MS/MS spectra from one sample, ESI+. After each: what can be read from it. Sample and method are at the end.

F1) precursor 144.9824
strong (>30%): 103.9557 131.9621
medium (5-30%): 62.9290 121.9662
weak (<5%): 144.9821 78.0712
Likely inorganic or metal-containing ion.

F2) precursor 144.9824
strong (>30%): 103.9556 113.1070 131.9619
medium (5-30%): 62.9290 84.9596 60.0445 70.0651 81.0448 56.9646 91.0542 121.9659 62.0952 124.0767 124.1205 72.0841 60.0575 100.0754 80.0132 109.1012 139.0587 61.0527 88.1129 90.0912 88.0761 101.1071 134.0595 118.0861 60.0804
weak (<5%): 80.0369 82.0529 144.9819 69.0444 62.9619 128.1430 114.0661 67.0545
By mass alone: 80.0132 C4H2NO+.

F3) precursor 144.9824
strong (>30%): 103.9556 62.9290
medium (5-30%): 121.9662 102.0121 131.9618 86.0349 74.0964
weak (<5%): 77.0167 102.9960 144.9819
Likely inorganic or metal-containing ion.

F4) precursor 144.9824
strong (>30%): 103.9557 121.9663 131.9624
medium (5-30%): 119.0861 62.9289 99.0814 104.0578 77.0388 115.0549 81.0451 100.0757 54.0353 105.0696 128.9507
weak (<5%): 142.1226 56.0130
Likely inorganic or metal-containing ion.

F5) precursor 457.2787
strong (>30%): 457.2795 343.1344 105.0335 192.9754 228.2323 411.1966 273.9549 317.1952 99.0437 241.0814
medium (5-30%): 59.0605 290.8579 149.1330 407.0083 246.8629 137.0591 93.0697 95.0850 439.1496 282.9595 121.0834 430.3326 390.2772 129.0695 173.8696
By mass alone: 149.1330 C11H17+, 129.0695 C10H9+, 95.0850 C7H11+, 93.0697 C7H9+, 59.0605 C2H7N2+.

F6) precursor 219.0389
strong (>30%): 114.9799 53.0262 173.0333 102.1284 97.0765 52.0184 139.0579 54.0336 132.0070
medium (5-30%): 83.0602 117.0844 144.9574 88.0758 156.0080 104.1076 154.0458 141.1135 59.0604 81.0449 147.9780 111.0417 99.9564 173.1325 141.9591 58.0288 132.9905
Mass differences fit CH2O2 to 173.0333. By mass alone: 83.0602 C4H7N2+, 81.0449 C4H5N2+, 59.0604 C2H7N2+, 58.0288 C2H4NO+, 54.0336 C3H4N+, 52.0184 C3H2N+.

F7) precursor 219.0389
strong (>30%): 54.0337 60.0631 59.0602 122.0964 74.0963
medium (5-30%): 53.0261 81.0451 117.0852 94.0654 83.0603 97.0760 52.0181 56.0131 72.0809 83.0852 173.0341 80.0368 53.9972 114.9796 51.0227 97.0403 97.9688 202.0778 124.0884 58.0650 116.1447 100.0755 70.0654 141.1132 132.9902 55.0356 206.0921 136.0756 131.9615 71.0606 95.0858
Mass differences fit CH2O2 to 173.0341. By mass alone: 97.0403 C4H5N2O+, 94.0654 C6H8N+, 83.0603 C4H7N2+, 81.0451 C4H5N2+, 59.0602 C2H7N2+, 56.0131 C2H2NO+, 54.0337 C3H4N+, 52.0181 C3H2N+, 51.0227 C4H3+.

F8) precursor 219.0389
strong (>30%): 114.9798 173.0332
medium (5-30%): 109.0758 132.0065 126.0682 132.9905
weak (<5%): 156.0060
Mass differences fit CH2O2 to 173.0332.
